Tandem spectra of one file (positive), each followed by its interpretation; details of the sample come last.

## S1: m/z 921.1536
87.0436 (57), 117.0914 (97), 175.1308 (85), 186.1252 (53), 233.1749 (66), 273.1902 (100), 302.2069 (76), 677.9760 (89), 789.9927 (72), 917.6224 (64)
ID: By mass alone: 117.0914 C6H13O2+, 87.0436 C4H7O2+. RT 568 s.

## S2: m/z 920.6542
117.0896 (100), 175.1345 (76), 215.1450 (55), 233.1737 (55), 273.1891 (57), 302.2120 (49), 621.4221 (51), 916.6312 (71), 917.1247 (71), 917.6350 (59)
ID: Unassigned. RT 569 s.

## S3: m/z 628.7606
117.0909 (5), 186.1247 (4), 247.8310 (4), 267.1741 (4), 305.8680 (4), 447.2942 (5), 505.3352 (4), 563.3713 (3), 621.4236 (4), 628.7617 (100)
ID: Likely inorganic or metal-containing ion. This scan alone may not settle the call. Confidence 0.78. RT 570 s.

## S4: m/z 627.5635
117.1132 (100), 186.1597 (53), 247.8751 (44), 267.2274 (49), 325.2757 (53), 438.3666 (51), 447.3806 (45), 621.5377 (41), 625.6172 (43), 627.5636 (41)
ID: By mass alone: 117.1132 C4H13N4+. RT 571 s.

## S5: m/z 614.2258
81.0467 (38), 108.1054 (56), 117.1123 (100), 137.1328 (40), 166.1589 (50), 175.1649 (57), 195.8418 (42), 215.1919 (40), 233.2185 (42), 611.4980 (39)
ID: By mass alone: 166.1589 C11H20N+, 137.1328 C10H17+. RT 572 s.

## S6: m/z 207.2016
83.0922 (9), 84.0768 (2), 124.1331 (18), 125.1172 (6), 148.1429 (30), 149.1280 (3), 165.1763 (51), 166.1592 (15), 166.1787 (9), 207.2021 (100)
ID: Not annotated. RT 577 s.

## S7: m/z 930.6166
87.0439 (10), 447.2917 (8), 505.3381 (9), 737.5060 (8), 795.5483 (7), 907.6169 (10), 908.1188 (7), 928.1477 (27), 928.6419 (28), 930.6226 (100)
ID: By mass alone: 87.0439 C4H7O2+. RT 579 s.

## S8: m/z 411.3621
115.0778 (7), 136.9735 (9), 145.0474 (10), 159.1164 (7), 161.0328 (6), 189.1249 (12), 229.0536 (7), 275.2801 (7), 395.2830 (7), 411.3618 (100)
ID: Composition C29H47O+; not identified further. This scan alone may not settle the call. RT 579 s.

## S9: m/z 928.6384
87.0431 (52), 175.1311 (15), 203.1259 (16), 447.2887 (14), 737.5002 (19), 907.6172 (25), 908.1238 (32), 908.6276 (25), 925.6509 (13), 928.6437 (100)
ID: Neutral losses: HF to 908.6276. By mass alone: 87.0431 C4H7O2+. RT 581 s.

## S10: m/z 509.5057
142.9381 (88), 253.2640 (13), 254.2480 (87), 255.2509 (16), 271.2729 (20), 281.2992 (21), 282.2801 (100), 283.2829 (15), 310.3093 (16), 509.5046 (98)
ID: Tentatively N-[2-(tetradecanoylamino)ethyl]hexadecanamide, CCCCCCCCCCCCCCCC(=O)NCCNC(=O)CCCCCCCCCCCCC or a related isomer (C32H64N2O2, [M+H]+). Confidence 0.61. RT 581 s.
Structure candidates for C32H64N2O2 [M+H]+, most likely first: N-[2-(tetradecanoylamino)ethyl]hexadecanamide, CCCCCCCCCCCCCCCC(=O)NCCNC(=O)CCCCCCCCCCCCC: 61%; other: 39%
Fragment ions: 509.5046 = precursor; 310.3093 = C20H40NO+; 282.2801 = C18H36NO+; 271.2729 = C16H35N2O+; 254.2480 = C16H32NO+; 253.2640 = C16H33N2+

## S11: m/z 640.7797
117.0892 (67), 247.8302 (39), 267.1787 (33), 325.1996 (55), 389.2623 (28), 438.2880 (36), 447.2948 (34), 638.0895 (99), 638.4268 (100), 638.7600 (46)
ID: Unassigned. RT 582 s.

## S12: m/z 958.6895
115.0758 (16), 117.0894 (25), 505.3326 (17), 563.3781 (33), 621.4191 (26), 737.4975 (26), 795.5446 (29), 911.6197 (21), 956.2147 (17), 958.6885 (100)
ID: By mass alone: 115.0758 C6H11O2+. RT 582 s.

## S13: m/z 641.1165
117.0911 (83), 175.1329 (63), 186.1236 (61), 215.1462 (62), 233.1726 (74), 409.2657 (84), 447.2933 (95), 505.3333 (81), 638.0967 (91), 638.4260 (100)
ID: Best ion formula, uncertain: C30H25O16+. This scan alone may not settle the call. Much of the strong signal is not assigned to this ion. RT 584 s.

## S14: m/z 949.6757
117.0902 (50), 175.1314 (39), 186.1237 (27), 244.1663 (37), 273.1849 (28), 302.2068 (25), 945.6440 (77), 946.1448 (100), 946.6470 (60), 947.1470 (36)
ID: Not annotated. RT 584 s.

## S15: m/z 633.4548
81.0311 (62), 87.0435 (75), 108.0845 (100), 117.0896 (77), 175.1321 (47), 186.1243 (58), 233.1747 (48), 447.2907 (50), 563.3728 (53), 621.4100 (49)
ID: By mass alone: 87.0435 C4H7O2+. RT 584 s.

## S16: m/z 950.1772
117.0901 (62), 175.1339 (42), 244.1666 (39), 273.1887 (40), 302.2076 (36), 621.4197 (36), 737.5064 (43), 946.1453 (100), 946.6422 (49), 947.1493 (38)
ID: No confident match or formula. RT 585 s.

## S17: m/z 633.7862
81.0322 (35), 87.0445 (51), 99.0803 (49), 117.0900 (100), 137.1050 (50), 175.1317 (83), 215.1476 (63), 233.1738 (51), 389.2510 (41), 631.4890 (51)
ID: By mass alone: 87.0445 C4H7O2+. RT 587 s.

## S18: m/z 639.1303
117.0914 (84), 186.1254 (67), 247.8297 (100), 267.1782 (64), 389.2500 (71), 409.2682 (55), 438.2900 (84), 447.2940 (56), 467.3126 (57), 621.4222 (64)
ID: By mass alone: 117.0914 C6H13O2+. RT 587 s.

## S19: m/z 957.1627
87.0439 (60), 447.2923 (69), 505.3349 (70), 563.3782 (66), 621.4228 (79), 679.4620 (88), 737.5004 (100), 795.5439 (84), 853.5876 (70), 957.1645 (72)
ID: By mass alone: 87.0439 C4H7O2+. RT 589 s.

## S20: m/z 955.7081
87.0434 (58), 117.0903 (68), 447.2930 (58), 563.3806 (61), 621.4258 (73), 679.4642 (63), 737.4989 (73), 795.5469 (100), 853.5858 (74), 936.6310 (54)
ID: By mass alone: 87.0434 C4H7O2+. RT 590 s.

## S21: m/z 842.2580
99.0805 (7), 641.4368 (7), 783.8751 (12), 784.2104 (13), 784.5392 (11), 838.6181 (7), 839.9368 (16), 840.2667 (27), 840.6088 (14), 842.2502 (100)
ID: By mass alone: 99.0805 C6H11O+. RT 590 s.

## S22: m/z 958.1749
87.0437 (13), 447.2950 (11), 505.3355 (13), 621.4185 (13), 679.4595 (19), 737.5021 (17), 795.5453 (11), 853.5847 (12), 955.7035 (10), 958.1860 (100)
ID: By mass alone: 87.0437 C4H7O2+. RT 590 s.

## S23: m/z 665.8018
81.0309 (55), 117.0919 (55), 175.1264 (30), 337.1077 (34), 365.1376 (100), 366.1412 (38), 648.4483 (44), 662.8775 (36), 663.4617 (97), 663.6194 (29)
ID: Likely inorganic or metal-containing ion. This scan alone may not settle the call. Confidence 0.65. RT 591 s.

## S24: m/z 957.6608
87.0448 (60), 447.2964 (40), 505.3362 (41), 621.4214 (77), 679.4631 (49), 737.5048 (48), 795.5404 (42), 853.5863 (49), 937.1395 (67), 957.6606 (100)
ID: By mass alone: 87.0448 C4H7O2+. RT 591 s.

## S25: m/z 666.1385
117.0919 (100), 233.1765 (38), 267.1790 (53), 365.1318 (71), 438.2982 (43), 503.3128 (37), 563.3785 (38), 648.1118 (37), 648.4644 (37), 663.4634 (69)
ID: Likely inorganic or metal-containing ion. This scan alone may not settle the call. Confidence 0.73. RT 593 s.

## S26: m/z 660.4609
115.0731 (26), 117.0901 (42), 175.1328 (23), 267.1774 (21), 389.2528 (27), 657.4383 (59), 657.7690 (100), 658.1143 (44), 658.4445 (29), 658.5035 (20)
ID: No annotation. RT 594 s.

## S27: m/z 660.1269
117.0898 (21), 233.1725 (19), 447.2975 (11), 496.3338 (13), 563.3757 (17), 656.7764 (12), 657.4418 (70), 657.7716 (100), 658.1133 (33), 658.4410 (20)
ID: Not annotated. RT 595 s.

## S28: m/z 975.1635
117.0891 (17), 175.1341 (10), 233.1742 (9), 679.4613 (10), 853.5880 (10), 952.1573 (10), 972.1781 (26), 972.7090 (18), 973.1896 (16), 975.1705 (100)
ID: Not annotated. RT 596 s.

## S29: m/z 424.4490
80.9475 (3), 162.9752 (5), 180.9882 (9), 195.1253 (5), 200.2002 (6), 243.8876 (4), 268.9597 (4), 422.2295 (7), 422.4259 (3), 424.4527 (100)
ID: Best ion formula, uncertain: C28H58NO+. This scan alone may not settle the call. RT 597 s.

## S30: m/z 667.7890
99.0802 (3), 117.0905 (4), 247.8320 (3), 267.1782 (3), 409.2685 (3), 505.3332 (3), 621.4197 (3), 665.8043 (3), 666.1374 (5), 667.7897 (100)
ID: Likely inorganic or metal-containing ion. This scan alone may not settle the call. Confidence 0.78. RT 599 s.

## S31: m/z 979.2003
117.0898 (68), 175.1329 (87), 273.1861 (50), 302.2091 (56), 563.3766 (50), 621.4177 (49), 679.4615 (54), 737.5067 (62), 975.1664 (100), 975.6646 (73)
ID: No annotation. RT 600 s.

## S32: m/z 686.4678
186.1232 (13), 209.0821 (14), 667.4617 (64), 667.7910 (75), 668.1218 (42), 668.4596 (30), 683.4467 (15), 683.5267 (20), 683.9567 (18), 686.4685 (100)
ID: Best ion formula, uncertain: C34H64N5O9+. This scan alone may not settle the call. RT 605 s.

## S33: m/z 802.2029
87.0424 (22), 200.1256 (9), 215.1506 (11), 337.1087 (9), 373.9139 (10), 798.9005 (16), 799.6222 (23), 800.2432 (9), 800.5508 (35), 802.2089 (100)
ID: No annotation. RT 608 s.

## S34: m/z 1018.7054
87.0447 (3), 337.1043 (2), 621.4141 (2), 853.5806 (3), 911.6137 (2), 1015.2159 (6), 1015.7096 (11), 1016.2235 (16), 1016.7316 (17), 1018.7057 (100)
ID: By mass alone: 87.0447 C4H7O2+. RT 611 s.

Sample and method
Species: Homo sapiens
Acquired on: maXis
Study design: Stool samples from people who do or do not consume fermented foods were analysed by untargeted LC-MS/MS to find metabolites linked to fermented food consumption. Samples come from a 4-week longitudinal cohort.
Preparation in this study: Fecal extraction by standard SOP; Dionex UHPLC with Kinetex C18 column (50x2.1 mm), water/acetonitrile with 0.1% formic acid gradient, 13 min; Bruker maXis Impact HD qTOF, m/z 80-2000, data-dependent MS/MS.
Material: feces
Title: Danone fermentation study
Keywords: fecal, fermentation, fermented foods
